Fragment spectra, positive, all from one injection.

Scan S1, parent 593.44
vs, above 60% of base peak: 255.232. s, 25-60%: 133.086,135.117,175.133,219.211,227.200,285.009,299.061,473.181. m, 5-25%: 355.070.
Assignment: Fragments with one fitting formula: 135.117 C10H15+. No formula scored well. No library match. Eluted at 2067 s.

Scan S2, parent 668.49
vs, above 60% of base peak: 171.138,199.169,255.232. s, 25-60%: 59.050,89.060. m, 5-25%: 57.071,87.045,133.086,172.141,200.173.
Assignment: Fragments with one fitting formula: 89.060 C4H9O2+, 87.045 C4H7O2+, 59.050 C3H7O+, 57.071 C4H9+. Often a marker: 89.060 (polyethylene glycol unit); isomers are possible. No formula scored well. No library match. Eluted at 2070 s.

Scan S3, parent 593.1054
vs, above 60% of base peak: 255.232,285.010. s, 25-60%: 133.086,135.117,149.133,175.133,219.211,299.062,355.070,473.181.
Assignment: Fragments with one fitting formula: 149.133 C11H17+, 135.117 C10H15+. No formula scored well. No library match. Eluted at 2071 s.

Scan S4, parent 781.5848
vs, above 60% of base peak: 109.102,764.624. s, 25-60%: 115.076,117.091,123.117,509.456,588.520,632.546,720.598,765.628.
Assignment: Fragments with one fitting formula: 123.117 C9H15+, 117.091 C6H13O2+, 115.076 C6H11O2+, 109.102 C8H13+. No formula scored well. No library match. Eluted at 2071 s.

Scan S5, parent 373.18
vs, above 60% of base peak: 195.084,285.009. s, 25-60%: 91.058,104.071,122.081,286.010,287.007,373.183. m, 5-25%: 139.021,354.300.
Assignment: Fragments with one fitting formula: 122.081 C4H12NO3+, 104.071 C4H10NO2+. No formula scored well. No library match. Eluted at 2072 s.

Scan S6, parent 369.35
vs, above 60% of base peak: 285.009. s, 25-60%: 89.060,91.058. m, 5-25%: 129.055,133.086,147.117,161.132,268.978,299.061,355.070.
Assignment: Fragments with one fitting formula: 147.117 C11H15+, 89.060 C4H9O2+. Often a marker: 89.060 (polyethylene glycol unit); isomers are possible. No formula scored well. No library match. Eluted at 2072 s.

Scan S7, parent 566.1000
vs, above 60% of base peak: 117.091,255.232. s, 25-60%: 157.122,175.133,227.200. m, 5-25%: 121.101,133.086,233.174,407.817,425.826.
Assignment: Fragments with one fitting formula: 121.101 C9H13+, 117.091 C6H13O2+. No formula scored well. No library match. Eluted at 2072 s.

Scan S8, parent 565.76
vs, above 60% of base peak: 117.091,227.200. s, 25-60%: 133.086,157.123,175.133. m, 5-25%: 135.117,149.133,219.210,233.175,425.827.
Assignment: Fragments with one fitting formula: 149.133 C11H17+, 135.117 C10H15+, 117.091 C6H13O2+. No formula scored well. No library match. Eluted at 2072 s.

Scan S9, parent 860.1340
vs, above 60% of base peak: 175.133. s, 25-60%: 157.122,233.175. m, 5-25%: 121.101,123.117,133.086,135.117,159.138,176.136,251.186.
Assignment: Fragments with one fitting formula: 135.117 C10H15+, 123.117 C9H15+, 121.101 C9H13+. No formula scored well. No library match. Eluted at 2073 s.

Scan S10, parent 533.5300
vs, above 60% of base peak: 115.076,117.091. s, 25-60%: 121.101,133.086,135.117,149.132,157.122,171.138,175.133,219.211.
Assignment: Fragments with one fitting formula: 149.132 C11H17+, 135.117 C10H15+, 121.101 C9H13+, 117.091 C6H13O2+, 115.076 C6H11O2+. No formula scored well. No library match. Eluted at 2074 s.

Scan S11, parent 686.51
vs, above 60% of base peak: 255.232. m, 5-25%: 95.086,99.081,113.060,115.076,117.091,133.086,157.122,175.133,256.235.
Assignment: Fragments with one fitting formula: 117.091 C6H13O2+, 115.076 C6H11O2+, 113.060 C6H9O2+, 99.081 C6H11O+, 95.086 C7H11+. No formula scored well. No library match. Eluted at 2076 s.

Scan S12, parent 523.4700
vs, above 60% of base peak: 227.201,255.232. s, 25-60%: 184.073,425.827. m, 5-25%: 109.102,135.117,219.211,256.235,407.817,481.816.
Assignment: Fragments with one fitting formula: 135.117 C10H15+, 109.102 C8H13+. No formula scored well. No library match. Eluted at 2076 s.

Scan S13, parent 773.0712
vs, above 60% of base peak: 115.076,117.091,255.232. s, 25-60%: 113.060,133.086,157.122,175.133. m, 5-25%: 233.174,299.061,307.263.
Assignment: Fragments with one fitting formula: 117.091 C6H13O2+, 115.076 C6H11O2+, 113.060 C6H9O2+. No formula scored well. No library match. Eluted at 2077 s.

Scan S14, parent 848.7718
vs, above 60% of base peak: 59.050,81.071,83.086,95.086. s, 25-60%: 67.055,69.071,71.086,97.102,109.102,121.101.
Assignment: Fragments with one fitting formula: 121.101 C9H13+, 109.102 C8H13+, 97.102 C7H13+, 95.086 C7H11+, 83.086 C6H11+, 81.071 C6H9+, 71.086 C5H11+, 69.071 C5H9+, 67.055 C5H7+, 59.050 C3H7O+. No formula scored well. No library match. Eluted at 2077 s.

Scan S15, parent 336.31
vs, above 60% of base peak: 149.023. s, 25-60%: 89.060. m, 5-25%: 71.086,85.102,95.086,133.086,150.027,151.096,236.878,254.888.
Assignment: Fragments with one fitting formula: 95.086 C7H11+, 89.060 C4H9O2+, 85.102 C6H13+, 71.086 C5H11+. Often a marker: 89.060 (polyethylene glycol unit); isomers are possible. No formula scored well. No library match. Eluted at 2078 s.

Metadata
Organism or sample type: Theonella swinhoei
Acquired on: Q Exactive
Preparation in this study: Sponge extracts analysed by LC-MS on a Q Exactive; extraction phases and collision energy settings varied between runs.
Study: Theonella swinhoei (white chemotype)
